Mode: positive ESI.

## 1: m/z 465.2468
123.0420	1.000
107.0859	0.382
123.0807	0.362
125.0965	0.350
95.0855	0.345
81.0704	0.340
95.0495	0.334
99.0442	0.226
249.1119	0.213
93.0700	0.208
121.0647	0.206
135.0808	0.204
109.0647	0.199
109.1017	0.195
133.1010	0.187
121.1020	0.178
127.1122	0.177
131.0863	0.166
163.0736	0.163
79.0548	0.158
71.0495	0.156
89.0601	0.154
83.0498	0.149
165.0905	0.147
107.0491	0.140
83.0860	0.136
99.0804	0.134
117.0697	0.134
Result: Likely formula C23H38O8 ([M+Na]+, ion C23H38NaO8+). A better scan would help confirm this. (p = 0.76). RT 284 s.

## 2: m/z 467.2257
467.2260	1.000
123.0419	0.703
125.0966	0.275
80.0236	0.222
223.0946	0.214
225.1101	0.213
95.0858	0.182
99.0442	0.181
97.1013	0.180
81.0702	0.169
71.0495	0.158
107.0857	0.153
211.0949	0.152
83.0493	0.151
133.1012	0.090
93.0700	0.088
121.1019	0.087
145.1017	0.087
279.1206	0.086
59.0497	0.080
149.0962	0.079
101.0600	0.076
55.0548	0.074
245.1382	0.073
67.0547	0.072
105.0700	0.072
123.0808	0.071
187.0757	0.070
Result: Best ion formula, uncertain: C22H36NaO9+. Another ion of the same compound would help confirm this. (p = 0.52). RT 282 s.

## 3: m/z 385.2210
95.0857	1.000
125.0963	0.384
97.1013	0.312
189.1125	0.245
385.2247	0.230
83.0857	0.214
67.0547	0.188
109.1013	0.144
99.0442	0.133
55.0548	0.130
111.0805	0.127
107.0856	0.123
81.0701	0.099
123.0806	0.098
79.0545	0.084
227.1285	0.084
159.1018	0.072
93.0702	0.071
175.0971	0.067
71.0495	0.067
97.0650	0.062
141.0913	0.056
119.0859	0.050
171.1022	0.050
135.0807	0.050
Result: Best ion formula, uncertain: C20H33O7+. Another ion of the same compound would help confirm this. (p = 0.73). RT 275 s.

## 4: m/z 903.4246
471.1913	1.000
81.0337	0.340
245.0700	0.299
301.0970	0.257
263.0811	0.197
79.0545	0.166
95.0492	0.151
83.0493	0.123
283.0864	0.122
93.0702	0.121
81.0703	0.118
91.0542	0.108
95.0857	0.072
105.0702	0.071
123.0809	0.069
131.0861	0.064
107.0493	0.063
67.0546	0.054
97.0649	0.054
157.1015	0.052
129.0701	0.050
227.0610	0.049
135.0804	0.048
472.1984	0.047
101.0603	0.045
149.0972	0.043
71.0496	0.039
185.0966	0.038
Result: Low-mass fragments fit 95.0492 C6H7O+, 93.0702 C7H9+, 83.0493 C5H7O+, 81.0337 C5H5O+, 79.0545 C6H7+. RT 278 s.

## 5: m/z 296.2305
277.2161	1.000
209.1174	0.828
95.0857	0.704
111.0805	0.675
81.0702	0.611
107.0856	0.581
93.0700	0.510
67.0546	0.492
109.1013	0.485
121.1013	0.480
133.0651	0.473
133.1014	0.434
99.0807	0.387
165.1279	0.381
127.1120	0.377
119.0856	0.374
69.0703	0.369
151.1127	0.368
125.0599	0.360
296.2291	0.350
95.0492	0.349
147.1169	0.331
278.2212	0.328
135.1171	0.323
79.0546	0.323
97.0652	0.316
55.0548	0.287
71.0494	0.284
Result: Best ion formula, uncertain: C18H31O3+. The selected precursor is its M+1 isotope peak. (p = 0.85). RT 279 s.

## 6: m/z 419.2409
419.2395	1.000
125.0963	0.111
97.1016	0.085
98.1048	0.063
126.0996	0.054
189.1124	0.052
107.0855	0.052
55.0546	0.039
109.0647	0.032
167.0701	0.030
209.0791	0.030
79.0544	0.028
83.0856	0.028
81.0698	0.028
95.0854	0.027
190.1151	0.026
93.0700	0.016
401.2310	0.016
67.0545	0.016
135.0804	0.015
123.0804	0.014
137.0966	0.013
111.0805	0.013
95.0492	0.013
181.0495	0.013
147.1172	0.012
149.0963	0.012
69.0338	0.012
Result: Neutral losses: H2O to 401.2310. Best ion formula, uncertain: C22H36NaO6+. (p = 0.63). RT 276 s.

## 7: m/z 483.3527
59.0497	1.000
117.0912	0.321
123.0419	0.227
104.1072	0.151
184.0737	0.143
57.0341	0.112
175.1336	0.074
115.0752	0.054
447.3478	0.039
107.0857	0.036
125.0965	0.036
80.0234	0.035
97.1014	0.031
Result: Fragments: 117.0912 C6H13O2+, 59.0497 C3H7O+. [M+H]+ of C24H50O9, probably PPG (8), CC(O)COC(C)COC(C)COC(C)COC(C)COC(C)COC(C)COC(C)CO. Class: Organooxygen compounds. (p = 0.83). RT 276 s.
Possible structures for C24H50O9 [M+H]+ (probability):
- PPG (8), CC(O)COC(C)COC(C)COC(C)COC(C)COC(C)COC(C)COC(C)CO 0.83
- none of these 0.17

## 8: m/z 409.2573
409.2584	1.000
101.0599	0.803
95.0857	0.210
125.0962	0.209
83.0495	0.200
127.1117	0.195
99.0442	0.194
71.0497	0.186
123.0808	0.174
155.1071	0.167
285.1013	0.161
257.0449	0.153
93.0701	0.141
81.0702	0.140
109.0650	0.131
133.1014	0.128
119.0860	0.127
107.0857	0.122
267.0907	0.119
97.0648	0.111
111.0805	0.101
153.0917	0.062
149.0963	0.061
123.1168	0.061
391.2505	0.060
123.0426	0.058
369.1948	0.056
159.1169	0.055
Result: Low-mass fragments fit 125.0962 C8H13O+, 101.0599 C5H9O2+, 99.0442 C5H7O2+, 95.0857 C7H11+, 83.0495 C5H7O+. Ranked ion formulas (unconfirmed): C23H37O6+, score 0.77. RT 279 s.

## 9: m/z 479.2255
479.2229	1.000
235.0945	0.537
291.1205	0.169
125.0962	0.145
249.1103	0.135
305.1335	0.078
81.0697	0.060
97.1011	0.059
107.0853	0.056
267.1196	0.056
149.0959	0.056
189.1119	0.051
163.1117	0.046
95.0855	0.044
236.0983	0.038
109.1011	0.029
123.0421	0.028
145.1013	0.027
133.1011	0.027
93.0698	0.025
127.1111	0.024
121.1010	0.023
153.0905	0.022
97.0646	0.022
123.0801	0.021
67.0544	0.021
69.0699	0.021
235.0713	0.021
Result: Low-mass fragments fit 125.0962 C8H13O+, 107.0853 C8H11+, 97.1011 C7H13+, 95.0855 C7H11+, 81.0697 C6H9+. RT 283 s.

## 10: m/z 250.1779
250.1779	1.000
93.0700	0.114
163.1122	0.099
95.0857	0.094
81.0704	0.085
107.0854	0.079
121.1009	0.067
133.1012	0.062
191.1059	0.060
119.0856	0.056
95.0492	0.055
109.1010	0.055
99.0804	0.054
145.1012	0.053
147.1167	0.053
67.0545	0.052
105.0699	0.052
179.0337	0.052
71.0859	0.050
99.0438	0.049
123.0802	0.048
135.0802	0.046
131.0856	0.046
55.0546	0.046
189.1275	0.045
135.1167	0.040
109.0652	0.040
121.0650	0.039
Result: Tentatively 13-aminotridec-8-enoic acid, NCCCCC=CCCCCCCC(=O)O or a related isomer (C13H25NO2, [M+Na]+). Class: Fatty Acyls. Another ion of the same compound would help confirm this. (p = 0.62). RT 280 s.

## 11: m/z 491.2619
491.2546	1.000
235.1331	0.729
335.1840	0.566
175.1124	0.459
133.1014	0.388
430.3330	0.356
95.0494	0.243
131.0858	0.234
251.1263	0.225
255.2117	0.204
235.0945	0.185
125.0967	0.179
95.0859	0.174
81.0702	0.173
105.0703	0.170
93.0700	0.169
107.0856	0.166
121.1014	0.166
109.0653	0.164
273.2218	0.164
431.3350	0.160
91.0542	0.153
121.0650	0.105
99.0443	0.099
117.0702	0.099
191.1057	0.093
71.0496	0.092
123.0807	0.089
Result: Low-mass fragments fit 133.1014 C10H13+, 131.0858 C10H11+, 125.0967 C8H13O+, 95.0859 C7H11+, 95.0494 C6H7O+. RT 278 s.

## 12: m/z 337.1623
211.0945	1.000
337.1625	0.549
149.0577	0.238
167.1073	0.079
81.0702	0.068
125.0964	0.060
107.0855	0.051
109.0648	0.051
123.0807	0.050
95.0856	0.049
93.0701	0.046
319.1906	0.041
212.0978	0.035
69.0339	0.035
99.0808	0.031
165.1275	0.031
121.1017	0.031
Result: Likely formula C16H26O6 ([M+Na]+, ion C16H26NaO6+). (p = 0.85). RT 279 s.

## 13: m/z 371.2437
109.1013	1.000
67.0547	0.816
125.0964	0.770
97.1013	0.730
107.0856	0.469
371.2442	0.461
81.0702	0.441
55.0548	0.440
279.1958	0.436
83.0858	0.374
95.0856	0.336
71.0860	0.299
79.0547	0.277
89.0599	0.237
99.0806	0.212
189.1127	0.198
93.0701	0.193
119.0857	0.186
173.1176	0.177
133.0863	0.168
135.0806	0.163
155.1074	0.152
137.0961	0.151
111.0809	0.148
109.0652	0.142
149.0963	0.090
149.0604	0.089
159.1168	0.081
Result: Likely formula C20H34O6 ([M+H]+, ion C20H35O6+). (p = 0.77). RT 282 s.

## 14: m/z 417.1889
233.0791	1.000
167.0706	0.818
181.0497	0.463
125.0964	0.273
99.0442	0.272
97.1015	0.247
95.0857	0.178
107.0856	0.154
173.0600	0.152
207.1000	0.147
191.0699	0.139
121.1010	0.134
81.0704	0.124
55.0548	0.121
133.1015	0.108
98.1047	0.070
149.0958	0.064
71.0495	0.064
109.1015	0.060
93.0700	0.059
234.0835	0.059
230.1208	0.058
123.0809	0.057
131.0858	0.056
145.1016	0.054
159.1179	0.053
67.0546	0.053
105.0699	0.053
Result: Low-mass fragments fit 125.0964 C8H13O+, 107.0856 C8H11+, 99.0442 C5H7O2+, 97.1015 C7H13+, 95.0857 C7H11+. Ranked ion formulas (unconfirmed): C21H30NaO7+, score 0.27. RT 280 s.

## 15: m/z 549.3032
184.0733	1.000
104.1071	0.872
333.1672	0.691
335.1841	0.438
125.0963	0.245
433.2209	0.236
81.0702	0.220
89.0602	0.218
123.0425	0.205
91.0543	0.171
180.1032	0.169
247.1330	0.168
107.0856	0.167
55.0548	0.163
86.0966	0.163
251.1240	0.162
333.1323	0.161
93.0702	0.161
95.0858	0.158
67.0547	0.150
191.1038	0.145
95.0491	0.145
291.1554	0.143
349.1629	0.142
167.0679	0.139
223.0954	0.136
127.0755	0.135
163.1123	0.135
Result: Low-mass fragments fit 125.0963 C8H13O+, 104.1071 C5H14NO+, 91.0543 C7H7+, 89.0602 C4H9O2+, 81.0702 C6H9+. RT 276 s.

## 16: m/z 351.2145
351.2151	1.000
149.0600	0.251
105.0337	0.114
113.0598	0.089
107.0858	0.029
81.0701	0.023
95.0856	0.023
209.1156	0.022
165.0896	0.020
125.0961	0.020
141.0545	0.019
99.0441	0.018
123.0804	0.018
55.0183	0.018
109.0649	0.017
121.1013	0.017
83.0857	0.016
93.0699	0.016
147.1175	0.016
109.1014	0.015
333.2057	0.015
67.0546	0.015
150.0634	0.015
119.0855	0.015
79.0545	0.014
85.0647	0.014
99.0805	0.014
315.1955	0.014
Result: Likely formula C18H32O5 ([M+Na]+, ion C18H32NaO5+). Another ion of the same compound would help confirm this. (p = 0.72). RT 285 s.

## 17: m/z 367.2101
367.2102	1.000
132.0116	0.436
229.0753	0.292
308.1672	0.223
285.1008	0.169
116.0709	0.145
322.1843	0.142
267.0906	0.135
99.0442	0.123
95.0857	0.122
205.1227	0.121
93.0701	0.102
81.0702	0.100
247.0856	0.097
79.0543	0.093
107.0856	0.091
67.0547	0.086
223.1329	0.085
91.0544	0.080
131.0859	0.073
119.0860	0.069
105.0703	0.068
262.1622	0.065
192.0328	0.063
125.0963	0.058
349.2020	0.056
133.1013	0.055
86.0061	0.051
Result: Best ion formula, uncertain: C20H31O6+. A better scan would help confirm this. RT 280 s.

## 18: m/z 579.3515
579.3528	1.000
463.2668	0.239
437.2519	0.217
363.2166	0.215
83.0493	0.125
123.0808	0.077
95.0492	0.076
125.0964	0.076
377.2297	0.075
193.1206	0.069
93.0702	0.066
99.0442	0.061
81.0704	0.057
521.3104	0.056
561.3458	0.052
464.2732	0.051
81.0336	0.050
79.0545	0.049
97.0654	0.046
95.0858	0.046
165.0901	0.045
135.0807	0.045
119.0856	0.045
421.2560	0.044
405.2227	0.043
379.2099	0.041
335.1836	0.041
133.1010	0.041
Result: Low-mass fragments fit 125.0964 C8H13O+, 123.0808 C8H11O+, 95.0492 C6H7O+, 93.0702 C7H9+, 83.0493 C5H7O+. RT 281 s.

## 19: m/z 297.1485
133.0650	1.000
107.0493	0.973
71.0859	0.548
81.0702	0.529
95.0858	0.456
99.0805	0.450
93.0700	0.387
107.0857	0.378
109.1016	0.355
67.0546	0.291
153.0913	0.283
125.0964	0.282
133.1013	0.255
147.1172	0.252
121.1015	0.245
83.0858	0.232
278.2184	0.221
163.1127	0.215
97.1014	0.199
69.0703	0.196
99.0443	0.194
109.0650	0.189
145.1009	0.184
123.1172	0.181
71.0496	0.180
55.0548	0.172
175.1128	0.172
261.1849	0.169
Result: Assigned ions: 133.0650 C9H9O+, 107.0493 C7H7O+, 81.0702 C6H9+, 71.0859 C5H11+. Best ion formula, uncertain: C19H21O3+. (p = 0.66). RT 283 s.

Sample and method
Source: Homo sapiens
Acquired on: Q Exactive
Swab type: S2
Extract: 90% ethanol
Method: C18 RP-UHPLC Q Exactive positive
Material: feces
Title: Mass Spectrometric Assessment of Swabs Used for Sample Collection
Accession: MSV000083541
